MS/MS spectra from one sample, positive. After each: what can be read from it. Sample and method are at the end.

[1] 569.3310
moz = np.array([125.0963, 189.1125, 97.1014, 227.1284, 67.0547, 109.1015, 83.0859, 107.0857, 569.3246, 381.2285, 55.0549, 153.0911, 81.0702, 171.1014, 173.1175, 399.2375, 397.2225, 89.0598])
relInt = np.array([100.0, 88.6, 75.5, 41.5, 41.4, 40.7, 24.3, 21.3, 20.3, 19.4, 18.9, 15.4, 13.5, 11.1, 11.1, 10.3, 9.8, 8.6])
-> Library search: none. Candidate ion formulas, none certain: C30H49O10+ (score 0.65, explains 100%); C28H50NaO10+ (score 0.11, explains 100%). If C30H49O10+: peaks explained: 399.2375 C21H35O7+, 397.2225 C21H33O7+, 381.2285 C21H33O6+, 227.1284 C12H19O4+, 189.1125 C9H17O4+, 173.1175 C9H17O3+, 171.1014 C9H15O3+, 153.0911 C9H13O2+, 125.0963 C8H13O+, 109.1015 C8H13+, 107.0857 C8H11+, 97.1014 C7H13+, 89.0598 C4H9O2+, 83.0859 C6H11+, 81.0702 C6H9+, 67.0547 C5H7+, 55.0549 C4H7+. It comes off at 5.0 min.

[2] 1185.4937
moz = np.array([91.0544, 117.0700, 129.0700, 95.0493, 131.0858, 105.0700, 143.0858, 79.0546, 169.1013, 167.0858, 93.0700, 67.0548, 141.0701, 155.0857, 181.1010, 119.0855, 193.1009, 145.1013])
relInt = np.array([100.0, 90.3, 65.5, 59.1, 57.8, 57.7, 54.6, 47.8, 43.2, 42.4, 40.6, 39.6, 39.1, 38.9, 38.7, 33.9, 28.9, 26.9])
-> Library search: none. Formula: undetermined. Low-mass fragments fit 169.1013 C13H13+, 155.0857 C12H11+, 145.1013 C11H13+, 143.0858 C11H11+, 141.0701 C11H9+, 131.0858 C10H11+, 129.0700 C10H9+, 119.0855 C9H11+, 117.0700 C9H9+, 105.0700 C8H9+, 95.0493 C6H7O+, 93.0700 C7H9+, 91.0544 C7H7+, 79.0546 C6H7+, 67.0548 C5H7+. It comes off at 5.0 min.

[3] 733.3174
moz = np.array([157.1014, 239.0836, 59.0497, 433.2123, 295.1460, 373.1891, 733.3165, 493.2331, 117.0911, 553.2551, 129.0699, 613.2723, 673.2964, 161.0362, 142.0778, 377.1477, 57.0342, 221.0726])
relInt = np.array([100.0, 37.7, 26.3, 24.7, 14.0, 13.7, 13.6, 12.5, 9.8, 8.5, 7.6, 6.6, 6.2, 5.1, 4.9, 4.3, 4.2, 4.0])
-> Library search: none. Formula: undetermined. Low-mass fragments fit 157.1014 C12H13+, 129.0699 C10H9+, 117.0911 C6H13O2+, 59.0497 C3H7O+. It comes off at 5.0 min.

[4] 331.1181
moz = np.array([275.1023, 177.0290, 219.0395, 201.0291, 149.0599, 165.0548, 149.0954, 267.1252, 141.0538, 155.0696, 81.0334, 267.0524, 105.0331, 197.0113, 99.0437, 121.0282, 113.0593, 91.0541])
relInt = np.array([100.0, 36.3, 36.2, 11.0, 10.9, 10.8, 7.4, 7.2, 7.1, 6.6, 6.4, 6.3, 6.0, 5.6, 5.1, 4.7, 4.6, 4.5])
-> Best ion formula, uncertain: C18H19O6+. This spectrum alone may not be enough to confirm it. It comes off at 5.0 min.

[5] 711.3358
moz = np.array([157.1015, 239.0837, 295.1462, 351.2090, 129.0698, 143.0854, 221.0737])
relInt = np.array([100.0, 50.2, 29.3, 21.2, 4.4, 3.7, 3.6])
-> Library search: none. Candidate ion formulas, none certain: C32H56O15P+ (score 0.31, explains 92%); C37H52NaO12+ (score 0.12, explains 91%). Low-mass fragments fit 157.1015 C12H13+. It comes off at 5.0 min.

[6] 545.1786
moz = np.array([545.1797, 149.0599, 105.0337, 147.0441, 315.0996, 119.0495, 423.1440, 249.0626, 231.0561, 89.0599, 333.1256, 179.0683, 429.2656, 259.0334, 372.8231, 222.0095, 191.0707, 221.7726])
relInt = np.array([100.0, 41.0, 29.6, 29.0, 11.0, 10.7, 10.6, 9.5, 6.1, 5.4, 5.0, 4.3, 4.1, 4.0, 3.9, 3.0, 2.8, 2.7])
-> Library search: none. Formula: undetermined. Low-mass fragments fit 89.0599 C4H9O2+. It comes off at 5.1 min.

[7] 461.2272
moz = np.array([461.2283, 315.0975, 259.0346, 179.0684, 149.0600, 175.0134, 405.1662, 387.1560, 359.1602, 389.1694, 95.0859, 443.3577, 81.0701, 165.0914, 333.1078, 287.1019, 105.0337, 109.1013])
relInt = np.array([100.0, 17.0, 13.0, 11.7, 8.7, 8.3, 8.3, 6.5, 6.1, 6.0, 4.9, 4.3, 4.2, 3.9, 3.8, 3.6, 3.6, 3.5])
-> Best ion formula, uncertain: C20H39NaO8P+. This ion alone may not settle the call. (p = 0.70). It comes off at 5.1 min.
Peak assignments: 81.0701 C6H9+; 95.0859 C7H11+; 105.0337 C7H5O+; 109.1013 C8H13+; 149.0600 C9H9O2+; 165.0914 C10H13O2+; 175.0134 C4H9NaO4P+; 179.0684 C8H12NaO3+; 259.0346 C8H13NaO6P+; 287.1019 C11H21NaO5P+ (loss of C9H18O3); 315.0975 C12H21NaO6P+ (loss of C8H18O2); 333.1078 C12H23NaO7P+ (loss of C8H16O); 359.1602 C15H29NaO6P+ (loss of C5H10O2); 387.1560 C16H29NaO7P+ (loss of C4H10O); 389.1694 C16H31NaO7P+ (loss of C4H8O); 405.1662 C16H31NaO8P+ (loss of C4H8); 461.2283 C20H39NaO8P+ precursor

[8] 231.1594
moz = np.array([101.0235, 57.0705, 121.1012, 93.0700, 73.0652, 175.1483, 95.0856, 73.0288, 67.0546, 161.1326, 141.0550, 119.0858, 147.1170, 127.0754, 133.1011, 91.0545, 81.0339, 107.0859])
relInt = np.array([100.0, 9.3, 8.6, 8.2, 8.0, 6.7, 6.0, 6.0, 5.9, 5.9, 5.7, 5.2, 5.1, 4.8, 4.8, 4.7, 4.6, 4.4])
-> Tentatively Dibutyl succinate, CCCCOC(=O)CCC(=O)OCCCC (C12H22O4, [M+H]+). (p = 0.55). It comes off at 5.1 min.
Candidates for C12H22O4 [M+H]+, with the chance of each: Dibutyl succinate, CCCCOC(=O)CCC(=O)OCCCC 0.55; bis(2-methylpropyl) 2-methylpropanedioate, CC(C)COC(=O)C(C)C(=O)OCC(C)C 0.04; something else 0.41
Peak assignments: 57.0705 C4H9+ (loss of C8H14O4); 67.0546 C5H7+ (loss of C7H16O4); 73.0288 C3H5O2+ (loss of C9H18O2); 73.0652 C4H9O+ (loss of C8H14O3); 81.0339 C5H5O+ (loss of C7H18O3); 91.0545 C7H7+ (loss of C5H16O4); 93.0700 C7H9+ (loss of C5H14O4); 95.0856 C7H11+ (loss of C5H12O4); 101.0235 C4H5O3+ (loss of C8H18O); 107.0859 C8H11+ (loss of C4H12O4); 119.0858 C9H11+ (loss of C3H12O4); 121.1012 C9H13+ (loss of C3H10O4); 127.0754 C7H11O2+ (loss of C5H12O2); 133.1011 C10H13+ (loss of C2H10O4); 147.1170 C11H15+ (loss of CH8O4)

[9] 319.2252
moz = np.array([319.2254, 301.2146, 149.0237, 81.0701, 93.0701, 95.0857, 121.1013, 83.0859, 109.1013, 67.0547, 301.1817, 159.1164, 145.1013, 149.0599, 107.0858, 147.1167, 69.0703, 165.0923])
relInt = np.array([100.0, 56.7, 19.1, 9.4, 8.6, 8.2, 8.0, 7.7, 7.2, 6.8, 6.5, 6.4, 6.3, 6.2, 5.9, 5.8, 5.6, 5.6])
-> Best ion formula, uncertain: C18H32NaO3+. (p = 0.66). It comes off at 5.1 min.
Peak assignments: 67.0547 C5H7+; 69.0703 C5H9+; 81.0701 C6H9+; 83.0859 C6H11+; 93.0701 C7H9+; 95.0857 C7H11+; 107.0858 C8H11+; 109.1013 C8H13+; 121.1013 C9H13+ (loss of C9H19NaO3); 145.1013 C11H13+ (loss of C7H19NaO3); 147.1167 C11H15+ (loss of C7H17NaO3); 159.1164 C12H15+ (loss of C6H17NaO3); 301.2146 C18H30NaO2+ (loss of H2O); 319.2254 C18H32NaO3+ precursor

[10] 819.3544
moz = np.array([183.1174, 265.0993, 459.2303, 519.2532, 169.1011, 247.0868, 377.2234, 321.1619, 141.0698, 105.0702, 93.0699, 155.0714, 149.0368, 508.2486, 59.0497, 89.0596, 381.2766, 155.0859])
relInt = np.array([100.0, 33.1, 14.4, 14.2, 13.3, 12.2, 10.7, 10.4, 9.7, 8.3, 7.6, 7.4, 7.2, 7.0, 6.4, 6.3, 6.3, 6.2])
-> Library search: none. Formula: undetermined. Low-mass fragments fit 169.1011 C13H13+, 155.0859 C12H11+, 141.0698 C11H9+, 105.0702 C8H9+, 93.0699 C7H9+, 89.0596 C4H9O2+, 59.0497 C3H7O+. It comes off at 5.1 min.

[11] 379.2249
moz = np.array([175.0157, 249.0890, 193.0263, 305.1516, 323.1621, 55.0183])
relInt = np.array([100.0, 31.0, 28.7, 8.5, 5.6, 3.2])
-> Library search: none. Candidate ion formulas, none certain: C18H36O6P+ (score 0.66, explains 100%); C23H32NaO3+ (score 0.11, explains 100%). If right, neutral C18H35O6P, [M+H]+. If C18H36O6P+: main product ions: 323.1621 C14H28O6P+, 305.1516 C14H26O5P+, 249.0890 C10H18O5P+, 193.0263 C6H10O5P+, 175.0157 C6H8O4P+. It comes off at 5.1 min.

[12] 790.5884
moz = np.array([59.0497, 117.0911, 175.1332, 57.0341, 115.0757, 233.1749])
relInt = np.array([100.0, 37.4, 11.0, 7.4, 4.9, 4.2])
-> Likely CC(O)COC(C)COC(C)COC(C)COC(C)COC(C)COC(C)COC(C)COC(C)COC(C)COC(C)COC(C)COC(C)CO (C39H80O14, [M+NH4]+). Likely class: Organooxygen compounds. (p = 0.77). It comes off at 5.2 min.
Candidates for C39H80O14 [M+NH4]+, with the chance of each: CC(O)COC(C)COC(C)COC(C)COC(C)COC(C)COC(C)COC(C)COC(C)COC(C)COC(C)COC(C)COC(C)CO 0.77; something else 0.23
Peak assignments: 57.0341 C3H5O+; 59.0497 C3H7O+; 115.0757 C6H11O2+; 117.0911 C6H13O2+; 175.1332 C9H19O3+; 233.1749 C12H25O4+

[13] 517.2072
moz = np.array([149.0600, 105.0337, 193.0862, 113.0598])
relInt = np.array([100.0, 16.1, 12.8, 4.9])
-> Best ion formula, uncertain: C27H33O10+. (p = 0.90). It comes off at 5.2 min.
Peak assignments: 105.0337 C7H5O+; 113.0598 C6H9O2+; 149.0600 C9H9O2+; 193.0862 C11H13O3+

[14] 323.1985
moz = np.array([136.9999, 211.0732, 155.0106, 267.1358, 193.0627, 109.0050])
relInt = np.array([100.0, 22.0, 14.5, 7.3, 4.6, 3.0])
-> Likely butyl 3-dibutoxyphosphorylpropanoate, CCCCOC(=O)CCP(=O)(OCCCC)OCCCC (C15H31O5P, [M+H]+). (p = 0.73). It comes off at 5.2 min.
Candidates for C15H31O5P [M+H]+, with the chance of each: butyl 3-dibutoxyphosphorylpropanoate, CCCCOC(=O)CCP(=O)(OCCCC)OCCCC 0.73; something else 0.27
Peak assignments: 136.9999 C3H6O4P+ (loss of C12H26O); 155.0106 C3H8O5P+ (loss of C12H24); 193.0627 C7H14O4P+ (loss of C8H18O); 211.0732 C7H16O5P+ (loss of C8H16); 267.1358 C11H24O5P+ (loss of C4H8)

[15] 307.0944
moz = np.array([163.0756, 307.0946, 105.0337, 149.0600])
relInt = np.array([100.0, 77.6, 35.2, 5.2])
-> Tentatively CC(COC(=O)c1ccccc1)OC(=O)c1ccccc1 (C17H16O4, [M+Na]+). Likely class: Benzene and substituted derivatives. (p = 0.56). It comes off at 5.2 min.
Candidates for C17H16O4 [M+Na]+, with the chance of each: CC(COC(=O)c1ccccc1)OC(=O)c1ccccc1 0.56; 3-benzoyloxypropyl benzoate, O=C(OCCCOC(=O)c1ccccc1)c1ccccc1 0.18; something else 0.26
Peak assignments: 105.0337 C7H5O+; 149.0600 C9H9O2+ (loss of C8H7NaO2); 163.0756 C10H11O2+ (loss of C7H5NaO2); 307.0946 C17H16NaO4+ precursor

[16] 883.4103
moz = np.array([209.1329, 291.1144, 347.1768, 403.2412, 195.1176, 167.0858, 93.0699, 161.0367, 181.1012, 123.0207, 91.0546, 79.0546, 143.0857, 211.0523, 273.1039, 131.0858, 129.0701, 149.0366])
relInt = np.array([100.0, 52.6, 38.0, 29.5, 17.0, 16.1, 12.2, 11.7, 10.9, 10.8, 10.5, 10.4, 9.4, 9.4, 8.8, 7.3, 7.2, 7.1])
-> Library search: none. Formula: undetermined. Low-mass fragments fit 143.0857 C11H11+, 131.0858 C10H11+, 129.0701 C10H9+, 93.0699 C7H9+, 91.0546 C7H7+, 79.0546 C6H7+. It comes off at 5.2 min.

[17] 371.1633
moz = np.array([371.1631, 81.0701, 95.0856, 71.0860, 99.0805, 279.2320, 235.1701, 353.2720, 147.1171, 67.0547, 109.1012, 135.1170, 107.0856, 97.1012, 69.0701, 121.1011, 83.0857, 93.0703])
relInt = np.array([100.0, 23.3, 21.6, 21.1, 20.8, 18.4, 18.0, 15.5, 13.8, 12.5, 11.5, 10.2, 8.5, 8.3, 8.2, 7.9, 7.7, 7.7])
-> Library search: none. Candidate ion formulas, none certain: C25H23O3+ (score 0.11, explains 78%). Low-mass fragments fit 147.1171 C11H15+, 135.1170 C10H15+, 121.1011 C9H13+, 109.1012 C8H13+, 107.0856 C8H11+, 99.0805 C6H11O+, 97.1012 C7H13+, 95.0856 C7H11+, 93.0703 C7H9+, 83.0857 C6H11+, 81.0701 C6H9+, 71.0860 C5H11+, 69.0701 C5H9+, 67.0547 C5H7+. It comes off at 5.2 min.

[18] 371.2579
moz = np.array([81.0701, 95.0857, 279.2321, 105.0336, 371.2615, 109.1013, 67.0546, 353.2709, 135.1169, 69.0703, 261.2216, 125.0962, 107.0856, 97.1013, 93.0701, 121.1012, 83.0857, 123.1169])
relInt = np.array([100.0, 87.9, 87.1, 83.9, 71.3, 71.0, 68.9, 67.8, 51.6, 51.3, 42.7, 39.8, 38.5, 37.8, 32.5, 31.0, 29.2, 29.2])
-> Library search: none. Candidate ion formulas, none certain: C24H35O3+ (score 0.79, explains 91%). If C24H35O3+: main product ions: 279.2321 C18H31O2+, 261.2216 C18H29O+, 135.1169 C10H15+, 125.0962 C8H13O+, 123.1169 C9H15+, 121.1012 C9H13+, 109.1013 C8H13+, 107.0856 C8H11+, 105.0336 C7H5O+, 97.1013 C7H13+, 95.0857 C7H11+, 93.0701 C7H9+, 83.0857 C6H11+, 81.0701 C6H9+, 69.0703 C5H9+, 67.0546 C5H7+. It comes off at 5.3 min.

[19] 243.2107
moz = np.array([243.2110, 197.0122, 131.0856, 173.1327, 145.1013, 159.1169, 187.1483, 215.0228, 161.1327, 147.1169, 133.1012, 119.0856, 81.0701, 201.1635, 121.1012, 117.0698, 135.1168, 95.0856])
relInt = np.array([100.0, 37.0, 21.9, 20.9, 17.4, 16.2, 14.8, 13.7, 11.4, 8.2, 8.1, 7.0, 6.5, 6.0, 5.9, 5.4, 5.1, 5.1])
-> Ion formula C18H27+; adduct and structure open. (p = 1.00). It comes off at 5.3 min.
Candidates for C18H28O [M+H-H2O]+, with the chance of each: CCC=CCC=CCC=CC=CC(O)CC=CCC (in silico) 0.04; CCC=CCC=CC=CC(O)CC=CCC=CCC (in silico) 0.03; CCC=CCC=CCC=CCC=CC=CC(O)CC (in silico) 0.03; something else 0.90
Peak assignments: 81.0701 C6H9+ (loss of C12H18); 95.0856 C7H11+ (loss of C11H16); 117.0698 C9H9+ (loss of C9H18); 119.0856 C9H11+ (loss of C9H16); 121.1012 C9H13+ (loss of C9H14); 131.0856 C10H11+ (loss of C8H16); 133.1012 C10H13+ (loss of C8H14); 135.1168 C10H15+ (loss of C8H12); 145.1013 C11H13+ (loss of C7H14); 147.1169 C11H15+ (loss of C7H12); 159.1169 C12H15+ (loss of C6H12); 161.1327 C12H17+ (loss of C6H10); 173.1327 C13H17+ (loss of C5H10); 187.1483 C14H19+ (loss of C4H8); 201.1635 C15H21+ (loss of C3H6); 243.2110 C18H27+ precursor

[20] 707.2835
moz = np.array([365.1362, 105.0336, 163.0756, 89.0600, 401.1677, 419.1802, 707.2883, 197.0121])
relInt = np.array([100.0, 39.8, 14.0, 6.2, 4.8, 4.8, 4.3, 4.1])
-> Tentatively Di(propylene glycol) dibenzoate, CC(COCC(C)OC(=O)c1ccccc1)OC(=O)c1ccccc1 (C20H22O5, [2M+Na]+). This ion alone may not settle the call. (p = 0.53). It comes off at 5.3 min.
Peak assignments: 105.0336 C7H5O+; 163.0756 C10H11O2+; 365.1362 C20H22NaO5+; 707.2883 C40H44NaO10+ precursor

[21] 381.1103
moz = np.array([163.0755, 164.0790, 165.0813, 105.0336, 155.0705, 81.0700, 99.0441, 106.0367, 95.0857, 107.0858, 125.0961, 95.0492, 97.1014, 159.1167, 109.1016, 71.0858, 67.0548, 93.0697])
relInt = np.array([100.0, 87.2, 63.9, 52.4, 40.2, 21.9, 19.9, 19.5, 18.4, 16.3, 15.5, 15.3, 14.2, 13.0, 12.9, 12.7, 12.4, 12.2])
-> Best ion formula, uncertain: C20H22KO5+. This ion alone may not settle the call. (p = 0.52). It comes off at 5.3 min.
Peak assignments: 67.0548 C5H7+; 71.0858 C5H11+; 81.0700 C6H9+; 93.0697 C7H9+; 95.0492 C6H7O+; 95.0857 C7H11+; 97.1014 C7H13+; 99.0441 C5H7O2+; 105.0336 C7H5O+; 107.0858 C8H11+; 109.1016 C8H13+; 125.0961 C8H13O+; 155.0705 C8H11O3+; 159.1167 C12H15+; 163.0755 C10H11O2+

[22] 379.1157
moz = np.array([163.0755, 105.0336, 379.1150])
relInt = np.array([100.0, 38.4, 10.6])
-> Best ion formula, uncertain: C20H20NaO6+. (p = 0.68). It comes off at 5.3 min.
Peak assignments: 105.0336 C7H5O+; 163.0755 C10H11O2+; 379.1150 C20H20NaO6+ precursor

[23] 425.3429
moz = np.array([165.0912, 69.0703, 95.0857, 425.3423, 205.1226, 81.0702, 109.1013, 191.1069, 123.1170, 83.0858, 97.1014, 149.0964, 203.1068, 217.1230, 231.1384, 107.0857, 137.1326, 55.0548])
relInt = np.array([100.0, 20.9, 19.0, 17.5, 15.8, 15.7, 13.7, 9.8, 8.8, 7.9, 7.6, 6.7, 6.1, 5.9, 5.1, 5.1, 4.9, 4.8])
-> Tentatively alpha-Tocotrienol, CC(C)=CCCC(C)=CCCC(C)=CCCC1(C)CCc2c(C)c(O)c(C)c(C)c2O1 (C29H44O2, [M+H]+). Likely class: Prenol lipids. (p = 0.67). It comes off at 5.3 min.
Candidates for C29H44O2 [M+H]+, with the chance of each: alpha-Tocotrienol, CC(C)=CCCC(C)=CCCC(C)=CCCC1(C)CCc2c(C)c(O)c(C)c(C)c2O1 0.67; C=CC(=C(C)CCC=C(C)CCCC(C)C)C1(C)CCc2c(C)c(O)c(C)c(C)c2O1 0.03; something else 0.30
Peak assignments: 55.0548 C4H7+; 69.0703 C5H9+; 81.0702 C6H9+; 83.0858 C6H11+; 95.0857 C7H11+; 97.1014 C7H13+; 107.0857 C8H11+; 109.1013 C8H13+; 123.1170 C9H15+; 137.1326 C10H17+; 149.0964 C10H13O+; 165.0912 C10H13O2+; 191.1069 C12H15O2+; 203.1068 C13H15O2+; 205.1226 C13H17O2+; 217.1230 C14H17O2+; 231.1384 C15H19O2+ (loss of C14H26); 425.3423 C29H45O2+ precursor

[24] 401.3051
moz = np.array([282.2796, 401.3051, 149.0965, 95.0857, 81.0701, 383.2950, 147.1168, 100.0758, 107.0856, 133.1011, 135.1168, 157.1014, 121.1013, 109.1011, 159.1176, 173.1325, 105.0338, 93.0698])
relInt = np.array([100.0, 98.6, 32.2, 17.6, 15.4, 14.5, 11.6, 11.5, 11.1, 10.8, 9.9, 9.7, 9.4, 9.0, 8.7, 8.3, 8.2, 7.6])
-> Ion formula C26H41O3+; adduct and structure open. (p = 0.99). It comes off at 5.3 min.
Candidates for C26H40O3 [M+H]+, with the chance of each: Inecalcitol, CC(CC#CC(C)(C)O)C1CCC2C(=CC=C3CC(O)CC(O)C3)CCCC21C 0.10; CCC(=O)CCC(C)C1CCC2C3C(=O)C=C4CC(O)CCC4(C)C3CCC12C (in silico) 0.06; CCC(=O)CCC(C)C1CCC2C3CCC4=CC(=O)CCC4(C)C3(O)CCC12C 0.05; something else 0.79
Peak assignments: 81.0701 C6H9+; 93.0698 C7H9+; 95.0857 C7H11+; 105.0338 C7H5O+; 107.0856 C8H11+; 109.1011 C8H13+; 121.1013 C9H13+; 133.1011 C10H13+; 135.1168 C10H15+; 147.1168 C11H15+; 149.0965 C10H13O+; 157.1014 C12H13+; 159.1176 C12H15+; 173.1325 C13H17+; 383.2950 C26H39O2+ (loss of H2O); 401.3051 C26H41O3+ precursor

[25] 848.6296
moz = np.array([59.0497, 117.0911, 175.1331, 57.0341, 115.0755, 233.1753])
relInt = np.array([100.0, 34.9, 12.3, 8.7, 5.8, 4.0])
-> Likely CC(O)COC(C)COC(C)COC(C)COC(C)COC(C)COC(C)COC(C)COC(C)COC(C)COC(C)COC(C)COC(C)COC(C)CO (C42H86O15, [M+NH4]+). Likely class: Organooxygen compounds. (p = 0.78). It comes off at 5.4 min.
Candidates for C42H86O15 [M+NH4]+, with the chance of each: CC(O)COC(C)COC(C)COC(C)COC(C)COC(C)COC(C)COC(C)COC(C)COC(C)COC(C)COC(C)COC(C)COC(C)CO 0.78; something else 0.22
Peak assignments: 57.0341 C3H5O+; 59.0497 C3H7O+; 115.0755 C6H11O2+; 117.0911 C6H13O2+; 175.1331 C9H19O3+; 233.1753 C12H25O4+

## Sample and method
Organism: Homo sapiens
Acquired on: Q Exactive
Preparation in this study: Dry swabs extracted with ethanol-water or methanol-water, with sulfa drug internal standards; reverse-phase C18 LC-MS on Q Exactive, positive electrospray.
Extract: ethanol-water (9:1)
Time: day 24
Method: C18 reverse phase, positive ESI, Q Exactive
Clinical group: Staphylococcus aureus device infection
Material: feces swab
Treatment: bacteriophage therapy with antibiotics
Project: Bacteriophage
Accession: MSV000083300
